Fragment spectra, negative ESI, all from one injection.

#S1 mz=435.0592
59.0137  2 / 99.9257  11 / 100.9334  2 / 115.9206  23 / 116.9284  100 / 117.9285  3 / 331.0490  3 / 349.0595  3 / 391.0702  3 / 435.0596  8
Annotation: Likely inorganic or metal-containing ion. Confidence 0.80.

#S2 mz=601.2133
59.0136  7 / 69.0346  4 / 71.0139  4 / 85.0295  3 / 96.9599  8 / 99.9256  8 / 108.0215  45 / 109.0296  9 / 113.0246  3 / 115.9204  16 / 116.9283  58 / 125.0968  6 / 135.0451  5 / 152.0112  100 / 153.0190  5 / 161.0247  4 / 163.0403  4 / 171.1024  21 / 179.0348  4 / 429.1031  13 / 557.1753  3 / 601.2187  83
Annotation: Low-mass fragments fit 171.1024 C9H15O3-, 125.0968 C8H13O-, 109.0296 C6H5O2-, 59.0136 C2H3O2-. No confident formula. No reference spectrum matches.

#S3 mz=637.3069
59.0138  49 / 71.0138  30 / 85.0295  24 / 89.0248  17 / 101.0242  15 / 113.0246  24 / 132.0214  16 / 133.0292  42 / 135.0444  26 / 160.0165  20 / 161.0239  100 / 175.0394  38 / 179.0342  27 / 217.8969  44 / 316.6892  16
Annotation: Low-mass fragments fit 113.0246 C5H5O3-, 101.0242 C4H5O3-, 85.0295 C4H5O2-, 71.0138 C3H3O2-, 59.0138 C2H3O2-. No confident formula. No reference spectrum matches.

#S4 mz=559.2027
59.0137  5 C2H3O2- / 71.0137  3 / 79.0551  3 / 96.9599  11 / 105.0343  5 C7H5O- / 115.9207  3 / 116.9284  5 / 118.9255  2 / 123.0449  23 C7H7O2- / 149.0240  10 C8H5O3- / 177.1279  3 / 221.1180  100 C13H17O3- / 222.1210  4 / 515.2131  12 C24H35O12-
Annotation: Best ion formula, uncertain: C25H35O14-. Confidence 0.87.

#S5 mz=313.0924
59.0139  8 C2H3O2- / 71.0137  36 C3H3O2- / 72.9930  7 C2HO3- / 85.0294  14 C4H5O2- / 92.9265  4 / 96.0088  5 / 99.9256  4 / 100.9334  5 / 115.0029  28 C4H3O4- / 115.9203  80 / 121.0288  11 C7H5O2- / 133.0132  6 C4H5O5- / 153.0917  100 C9H13O2- / 197.0456  24 C9H9O5- / 197.0813  50 C10H13O4- / 198.0489  6 / 242.0228  5 / 255.0287  9 / 283.0253  7 / 298.0460  5 / 299.0190  7 / 303.8431  5
Annotation: Likely formula C14H18O8 ([M-H]-, ion C14H17O8-). Confidence 0.80.

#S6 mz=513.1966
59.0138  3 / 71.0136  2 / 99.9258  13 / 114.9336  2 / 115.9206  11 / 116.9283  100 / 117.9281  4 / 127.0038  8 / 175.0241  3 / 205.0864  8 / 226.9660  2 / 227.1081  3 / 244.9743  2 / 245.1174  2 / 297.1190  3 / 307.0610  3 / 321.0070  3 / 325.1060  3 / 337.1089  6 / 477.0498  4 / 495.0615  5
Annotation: Best ion formula, uncertain: C24H33O12-. Another ion of the same compound would help confirm this. Much of the strong signal is not assigned to this ion.

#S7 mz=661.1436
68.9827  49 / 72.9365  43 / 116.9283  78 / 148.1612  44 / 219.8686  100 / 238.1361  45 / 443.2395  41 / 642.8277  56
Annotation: Likely inorganic or metal-containing ion. Confidence 0.65.

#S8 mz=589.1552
59.0139  14 C2H3O2- / 60.9635  6 / 61.0562  6 / 69.0345  100 C4H5O- / 71.0138  15 C3H3O2- / 74.1007  6 / 89.0249  6 C3H5O3- / 95.0135  7 C5H3O2- / 97.0294  20 C5H5O2- / 99.0088  29 C4H3O3- / 113.0239  12 C5H5O3- / 116.9285  10 / 134.0365  7 / 141.0197  9 C6H5O4- / 152.0114  10 / 161.0243  7 C9H5O3- / 185.0090  65 C7H5O6- / 264.0433  6 / 267.0702  6 / 429.1717  9 / 473.1652  8 / 548.9728  7
Annotation: Best ion formula, uncertain: C28H29O14-. Confidence 0.70.

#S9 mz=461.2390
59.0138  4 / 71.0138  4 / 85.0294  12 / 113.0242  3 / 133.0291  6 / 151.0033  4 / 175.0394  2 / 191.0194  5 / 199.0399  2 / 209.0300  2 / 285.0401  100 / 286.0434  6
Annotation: Best ion formula, uncertain: C22H37O10-. Another ion of the same compound would help confirm this. Much of the strong signal is not assigned to this ion.

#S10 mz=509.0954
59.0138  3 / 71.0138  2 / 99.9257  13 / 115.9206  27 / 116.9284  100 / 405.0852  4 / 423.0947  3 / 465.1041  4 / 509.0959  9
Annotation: Likely inorganic or metal-containing ion. Confidence 0.65.

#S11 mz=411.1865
57.0343  7 C3H5O- / 59.0137  100 C2H3O2- / 69.0347  5 C4H5O- / 71.0138  23 C3H3O2- / 72.9931  14 C2HO3- / 73.0293  12 C3H5O2- / 83.0141  7 C4H3O2- / 85.0294  9 C4H5O2- / 89.0242  6 C3H5O3- / 99.0089  4 C4H3O3- / 101.0246  14 C4H5O3- / 113.0242  9 C5H5O3- / 115.9205  4 / 117.0190  13 C4H5O4- / 123.0449  7 C7H7O2- / 127.0036  40 C5H3O4- / 134.0366  6 / 149.0609  5 C9H9O2- / 161.0092  6 C5H5O6- / 207.1030  19 C12H15O3- / 215.9362  17 / 231.1026  5 C14H15O3-
Annotation: Likely formula C17H32O11 ([M-H]-, ion C17H31O11-). Confidence 0.80.

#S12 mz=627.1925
59.8874  11 / 71.0135  9 C3H3O2- / 108.0216  56 C6H4O2-• / 109.0290  10 C6H5O2- / 125.8410  11 / 152.0112  100 C7H4O4-• / 153.0188  11 C7H5O4- / 155.1076  60 C9H15O2- / 199.0971  18 C10H15O4- / 212.7607  9 / 215.8486  22 / 215.8737  37 / 429.1027  26 C18H21O12- / 447.1136  16 C18H23O13- / 583.2068  11
Annotation: Best ion formula, uncertain: C28H35O16-. Confidence 0.82.

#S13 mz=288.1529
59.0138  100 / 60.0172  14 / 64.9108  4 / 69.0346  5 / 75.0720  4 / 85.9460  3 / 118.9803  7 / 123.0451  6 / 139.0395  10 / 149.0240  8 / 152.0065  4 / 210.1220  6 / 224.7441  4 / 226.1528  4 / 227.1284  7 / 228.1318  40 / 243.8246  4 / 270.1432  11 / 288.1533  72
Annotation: Ion formula C14H23O6-; adduct and structure open. The selected precursor is its M+1 isotope peak. Confidence 0.96.

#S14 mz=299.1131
57.0345  20 C3H5O- / 59.0137  10 C2H3O2- / 65.0030  12 C4HO- / 71.0137  42 C3H3O2- / 93.0344  24 C6H5O- / 115.0033  14 C4H3O4- / 139.1123  24 C9H15O- / 151.0034  17 / 163.0036  24 / 165.0189  58 C8H5O4- / 183.1023  100 C10H15O3- / 215.8522  15 / 227.0339  25 / 237.1483  12 / 240.0419  11 / 243.0661  11 / 255.0314  20 / 256.0370  23 / 271.0237  28 / 271.0601  53 / 281.1391  43 / 284.0318  71
Annotation: Best ion formula, uncertain: C14H19O7-. Confidence 0.89.

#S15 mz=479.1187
59.0138  6 C2H3O2- / 109.0296  10 C6H5O2- / 116.9286  11 / 121.0294  8 C7H5O2- / 124.0165  23 C6H4O3-• / 137.0243  5 C7H5O3- / 139.0400  83 C7H7O3- / 149.0243  63 C8H5O3- / 151.0033  7 / 151.0400  5 C8H7O3- / 152.0114  6 / 165.0192  18 C8H5O4- / 166.0270  13 C8H6O4-• / 167.0350  21 C8H7O4- / 178.9984  25 / 193.0139  10 C9H5O5- / 273.0767  10 C15H13O5- / 289.0714  100 C15H13O6- / 299.0557  17 C16H11O6- / 317.0659  14 C16H13O7- / 451.1241  51 C21H23O11- / 479.1196  21 C22H23O12- precursor
Annotation: [M-H]- of C22H24O12; a weak lead is COc1cc(O)c2c(c1)OC(c1ccc(O)c(OC3OC(CO)C(O)C(O)C3O)c1)C(O)C2=O or something close to it. Class: Flavonoids. Confidence 0.51.
